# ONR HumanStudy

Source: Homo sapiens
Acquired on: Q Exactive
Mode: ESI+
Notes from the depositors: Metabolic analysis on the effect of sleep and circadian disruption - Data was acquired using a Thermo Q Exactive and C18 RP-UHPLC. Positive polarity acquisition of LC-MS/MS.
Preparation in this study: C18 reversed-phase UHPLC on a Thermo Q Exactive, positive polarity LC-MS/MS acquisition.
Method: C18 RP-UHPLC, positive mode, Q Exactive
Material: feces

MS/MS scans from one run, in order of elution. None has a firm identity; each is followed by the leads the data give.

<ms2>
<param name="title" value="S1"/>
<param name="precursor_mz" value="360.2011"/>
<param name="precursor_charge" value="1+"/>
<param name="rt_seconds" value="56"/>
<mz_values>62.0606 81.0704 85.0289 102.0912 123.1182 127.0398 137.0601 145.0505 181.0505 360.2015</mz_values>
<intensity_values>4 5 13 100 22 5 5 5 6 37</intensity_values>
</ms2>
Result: Ion C17H30NO7+, likely [M+H]+ of C17H29NO7; structure open. This scan alone may not settle the call.
Peak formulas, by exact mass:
  m/z 62.0606 C2H8NO+
  m/z 81.0704 C6H9+
  m/z 85.0289 C4H5O2+
  m/z 102.0912 C5H12NO+
  m/z 127.0398 C6H7O3+
  m/z 137.0601 C8H9O2+
  m/z 145.0505 C6H9O4+
  m/z 181.0505 C9H9O4+
  m/z 360.2015 C17H30NO7+ (precursor)
Structure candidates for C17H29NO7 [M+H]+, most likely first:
  CC1(C)CC(OC(=O)CC(CC(=O)O)C(=O)O)CC(C)(C)N1CCO (in silico) 0.11
  not listed 0.89

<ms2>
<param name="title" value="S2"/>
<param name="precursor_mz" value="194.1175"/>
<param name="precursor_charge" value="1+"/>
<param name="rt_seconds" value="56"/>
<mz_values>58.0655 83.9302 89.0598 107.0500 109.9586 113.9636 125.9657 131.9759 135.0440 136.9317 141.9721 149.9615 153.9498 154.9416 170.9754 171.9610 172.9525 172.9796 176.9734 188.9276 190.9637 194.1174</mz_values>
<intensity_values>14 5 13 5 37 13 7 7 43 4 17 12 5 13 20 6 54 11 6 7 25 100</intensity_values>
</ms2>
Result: Tentative composition C11H16NO2+. Much of the strong signal is not assigned to this ion.

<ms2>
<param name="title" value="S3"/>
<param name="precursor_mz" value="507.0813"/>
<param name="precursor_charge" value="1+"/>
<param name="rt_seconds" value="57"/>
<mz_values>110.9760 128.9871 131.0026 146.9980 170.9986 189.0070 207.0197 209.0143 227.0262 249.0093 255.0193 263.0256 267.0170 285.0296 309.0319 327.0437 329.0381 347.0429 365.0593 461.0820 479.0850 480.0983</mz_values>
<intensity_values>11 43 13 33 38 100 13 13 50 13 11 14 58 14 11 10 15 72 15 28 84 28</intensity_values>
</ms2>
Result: Reads as metal adduct ion.

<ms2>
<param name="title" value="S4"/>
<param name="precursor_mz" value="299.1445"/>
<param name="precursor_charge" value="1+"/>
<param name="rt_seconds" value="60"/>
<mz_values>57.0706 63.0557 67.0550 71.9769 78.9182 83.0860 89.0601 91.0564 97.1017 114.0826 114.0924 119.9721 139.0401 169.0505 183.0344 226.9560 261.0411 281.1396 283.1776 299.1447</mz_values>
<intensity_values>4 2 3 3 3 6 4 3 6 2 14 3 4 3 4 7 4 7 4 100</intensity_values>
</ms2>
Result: Small ions: 114.0924 C6H12NO+, 97.1017 C7H13+, 89.0601 C4H9O2+, 83.0860 C6H11+, 67.0550 C5H7+, 57.0706 C4H9+. Commonly read as 89.0601 (polyethylene glycol unit), though other structures fit.

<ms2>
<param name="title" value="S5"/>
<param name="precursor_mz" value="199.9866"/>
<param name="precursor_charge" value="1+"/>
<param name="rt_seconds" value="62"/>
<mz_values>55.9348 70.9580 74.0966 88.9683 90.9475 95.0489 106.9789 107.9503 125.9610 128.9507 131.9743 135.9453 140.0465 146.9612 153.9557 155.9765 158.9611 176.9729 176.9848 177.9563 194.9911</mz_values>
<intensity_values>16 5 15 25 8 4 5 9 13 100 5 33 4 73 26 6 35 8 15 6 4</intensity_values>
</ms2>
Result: Reads as inorganic or metal-containing ion.

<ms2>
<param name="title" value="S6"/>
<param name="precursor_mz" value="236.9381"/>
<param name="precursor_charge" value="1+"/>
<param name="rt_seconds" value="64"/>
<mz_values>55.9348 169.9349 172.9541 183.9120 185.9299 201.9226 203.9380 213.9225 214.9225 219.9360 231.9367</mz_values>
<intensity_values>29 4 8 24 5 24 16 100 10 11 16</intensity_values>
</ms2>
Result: Reads as inorganic or metal-containing ion.

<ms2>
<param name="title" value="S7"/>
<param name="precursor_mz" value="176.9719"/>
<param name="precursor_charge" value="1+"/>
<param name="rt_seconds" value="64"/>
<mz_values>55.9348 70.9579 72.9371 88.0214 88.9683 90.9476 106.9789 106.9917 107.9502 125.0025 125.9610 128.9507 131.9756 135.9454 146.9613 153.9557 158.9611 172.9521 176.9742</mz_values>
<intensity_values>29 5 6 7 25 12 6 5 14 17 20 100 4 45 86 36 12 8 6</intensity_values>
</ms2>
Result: Reads as inorganic or metal-containing ion.

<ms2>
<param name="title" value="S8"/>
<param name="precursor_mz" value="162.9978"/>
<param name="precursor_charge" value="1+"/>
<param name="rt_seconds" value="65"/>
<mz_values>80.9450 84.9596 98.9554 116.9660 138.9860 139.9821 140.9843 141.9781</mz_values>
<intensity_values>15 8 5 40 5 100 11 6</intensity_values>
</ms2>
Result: Reads as inorganic or metal-containing ion.

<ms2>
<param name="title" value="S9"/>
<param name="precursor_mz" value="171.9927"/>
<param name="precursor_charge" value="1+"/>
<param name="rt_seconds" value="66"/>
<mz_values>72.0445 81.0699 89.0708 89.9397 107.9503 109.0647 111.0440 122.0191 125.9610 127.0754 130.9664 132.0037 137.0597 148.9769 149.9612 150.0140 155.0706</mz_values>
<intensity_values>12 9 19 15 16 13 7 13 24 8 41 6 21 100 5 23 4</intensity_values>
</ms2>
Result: Probably not a sample metabolite as such: iron adduct ion, FeC4H8N2O2+. This scan alone may not settle the call.

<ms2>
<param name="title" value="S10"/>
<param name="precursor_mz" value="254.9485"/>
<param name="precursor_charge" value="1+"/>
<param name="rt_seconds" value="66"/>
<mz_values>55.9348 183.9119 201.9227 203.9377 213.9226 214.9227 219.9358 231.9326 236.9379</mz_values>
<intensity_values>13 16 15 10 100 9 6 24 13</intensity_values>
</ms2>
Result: Reads as inorganic or metal-containing ion.

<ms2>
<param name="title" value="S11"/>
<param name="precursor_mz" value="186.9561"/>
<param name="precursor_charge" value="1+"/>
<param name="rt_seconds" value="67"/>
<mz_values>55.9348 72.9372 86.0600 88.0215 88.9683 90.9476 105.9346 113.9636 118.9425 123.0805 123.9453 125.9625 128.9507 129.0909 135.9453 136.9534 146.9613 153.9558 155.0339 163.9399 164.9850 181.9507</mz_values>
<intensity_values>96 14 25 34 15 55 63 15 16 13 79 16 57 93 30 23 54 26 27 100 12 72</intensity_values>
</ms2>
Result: Reads as inorganic or metal-containing ion.

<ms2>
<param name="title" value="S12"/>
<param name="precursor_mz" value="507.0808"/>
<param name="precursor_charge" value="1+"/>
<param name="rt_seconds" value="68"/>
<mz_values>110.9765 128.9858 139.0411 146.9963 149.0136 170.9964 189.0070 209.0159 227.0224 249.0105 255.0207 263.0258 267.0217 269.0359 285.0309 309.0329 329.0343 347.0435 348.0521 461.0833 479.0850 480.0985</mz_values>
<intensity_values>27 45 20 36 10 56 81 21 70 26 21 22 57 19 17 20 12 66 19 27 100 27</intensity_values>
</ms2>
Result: Reads as metal adduct ion.

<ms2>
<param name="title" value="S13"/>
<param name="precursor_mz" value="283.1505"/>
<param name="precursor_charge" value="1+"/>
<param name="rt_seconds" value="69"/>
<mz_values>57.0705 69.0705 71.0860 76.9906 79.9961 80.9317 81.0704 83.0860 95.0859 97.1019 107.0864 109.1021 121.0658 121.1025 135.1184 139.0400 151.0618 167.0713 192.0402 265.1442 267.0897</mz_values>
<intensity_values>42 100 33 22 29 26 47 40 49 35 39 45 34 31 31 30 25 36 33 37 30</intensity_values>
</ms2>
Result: Small ions: 121.0658 C8H9O+, 109.1021 C8H13+, 107.0864 C8H11+, 97.1019 C7H13+, 95.0859 C7H11+, 83.0860 C6H11+, 81.0704 C6H9+, 71.0860 C5H11+, 69.0705 C5H9+, 57.0705 C4H9+.

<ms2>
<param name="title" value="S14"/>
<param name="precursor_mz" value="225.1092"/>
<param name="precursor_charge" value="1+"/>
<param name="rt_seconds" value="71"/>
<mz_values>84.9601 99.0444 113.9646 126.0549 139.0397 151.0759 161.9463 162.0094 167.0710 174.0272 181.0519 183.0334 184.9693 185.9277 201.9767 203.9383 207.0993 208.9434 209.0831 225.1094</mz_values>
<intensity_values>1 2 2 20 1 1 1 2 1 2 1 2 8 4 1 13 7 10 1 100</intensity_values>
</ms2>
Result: Tentative composition C10H18NaO4+. This scan alone may not settle the call.

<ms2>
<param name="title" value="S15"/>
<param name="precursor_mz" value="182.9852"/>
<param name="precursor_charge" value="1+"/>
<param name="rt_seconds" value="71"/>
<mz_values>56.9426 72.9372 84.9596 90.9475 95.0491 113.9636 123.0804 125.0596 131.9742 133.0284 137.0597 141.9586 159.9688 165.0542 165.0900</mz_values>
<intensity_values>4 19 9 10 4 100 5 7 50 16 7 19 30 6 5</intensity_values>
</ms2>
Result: Reads as inorganic or metal-containing ion.

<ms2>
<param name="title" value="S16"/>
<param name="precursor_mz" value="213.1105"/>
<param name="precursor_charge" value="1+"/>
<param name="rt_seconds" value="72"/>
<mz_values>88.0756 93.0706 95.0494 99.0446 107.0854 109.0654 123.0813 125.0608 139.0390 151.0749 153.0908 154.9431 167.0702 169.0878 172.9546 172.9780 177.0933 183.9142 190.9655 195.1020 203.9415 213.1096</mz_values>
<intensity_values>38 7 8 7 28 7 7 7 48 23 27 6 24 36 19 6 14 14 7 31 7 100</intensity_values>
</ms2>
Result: Small ions: 107.0854 C8H11+, 88.0756 C4H10NO+.

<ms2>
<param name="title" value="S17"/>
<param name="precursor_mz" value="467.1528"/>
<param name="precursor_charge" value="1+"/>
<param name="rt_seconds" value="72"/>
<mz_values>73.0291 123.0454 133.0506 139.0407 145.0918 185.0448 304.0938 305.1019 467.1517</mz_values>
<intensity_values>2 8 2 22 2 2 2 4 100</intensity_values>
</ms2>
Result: The ion is C20H28NaO11+. Another ion of the same compound would help confirm this.

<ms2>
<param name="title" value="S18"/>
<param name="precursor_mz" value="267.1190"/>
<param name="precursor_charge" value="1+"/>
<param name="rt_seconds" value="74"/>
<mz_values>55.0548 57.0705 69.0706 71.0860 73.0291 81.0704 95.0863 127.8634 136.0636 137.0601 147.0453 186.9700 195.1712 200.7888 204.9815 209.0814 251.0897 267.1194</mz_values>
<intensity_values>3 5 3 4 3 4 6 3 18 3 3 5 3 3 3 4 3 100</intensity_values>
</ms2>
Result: Tentative composition C12H20NaO5+. This scan alone may not settle the call.

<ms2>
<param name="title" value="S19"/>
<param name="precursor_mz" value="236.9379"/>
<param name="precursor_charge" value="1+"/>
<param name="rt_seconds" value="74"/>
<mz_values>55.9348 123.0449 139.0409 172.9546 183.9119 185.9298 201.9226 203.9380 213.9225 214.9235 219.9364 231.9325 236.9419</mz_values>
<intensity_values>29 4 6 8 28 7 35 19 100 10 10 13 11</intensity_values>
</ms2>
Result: Reads as inorganic or metal-containing ion.

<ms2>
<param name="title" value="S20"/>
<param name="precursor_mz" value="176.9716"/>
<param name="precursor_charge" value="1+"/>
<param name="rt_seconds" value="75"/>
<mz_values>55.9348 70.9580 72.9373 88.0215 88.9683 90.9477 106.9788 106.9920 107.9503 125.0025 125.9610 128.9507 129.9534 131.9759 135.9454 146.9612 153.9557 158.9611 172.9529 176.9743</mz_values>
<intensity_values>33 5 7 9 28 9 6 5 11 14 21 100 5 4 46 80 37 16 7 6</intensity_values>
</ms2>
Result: Reads as inorganic or metal-containing ion.

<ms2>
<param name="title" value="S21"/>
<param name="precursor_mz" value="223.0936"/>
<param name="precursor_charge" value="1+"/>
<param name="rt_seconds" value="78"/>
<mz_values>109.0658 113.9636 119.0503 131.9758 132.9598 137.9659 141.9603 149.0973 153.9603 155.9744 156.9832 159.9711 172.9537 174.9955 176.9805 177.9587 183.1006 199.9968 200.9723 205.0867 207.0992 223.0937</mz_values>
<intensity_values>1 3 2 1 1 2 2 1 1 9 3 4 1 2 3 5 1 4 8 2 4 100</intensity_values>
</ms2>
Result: Tentative composition C10H16NaO4+. This scan alone may not settle the call.

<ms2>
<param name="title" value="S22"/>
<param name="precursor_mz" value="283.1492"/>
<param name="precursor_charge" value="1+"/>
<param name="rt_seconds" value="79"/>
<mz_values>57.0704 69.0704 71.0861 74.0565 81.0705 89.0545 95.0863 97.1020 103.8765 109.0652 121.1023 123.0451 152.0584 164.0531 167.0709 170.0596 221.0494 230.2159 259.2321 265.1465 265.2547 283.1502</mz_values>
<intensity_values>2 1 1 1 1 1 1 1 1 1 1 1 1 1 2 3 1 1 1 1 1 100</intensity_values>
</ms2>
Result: Small ions: 123.0451 C7H7O2+, 121.1023 C9H13+, 97.1020 C7H13+, 95.0863 C7H11+, 81.0705 C6H9+, 71.0861 C5H11+, 69.0704 C5H9+, 57.0704 C4H9+.
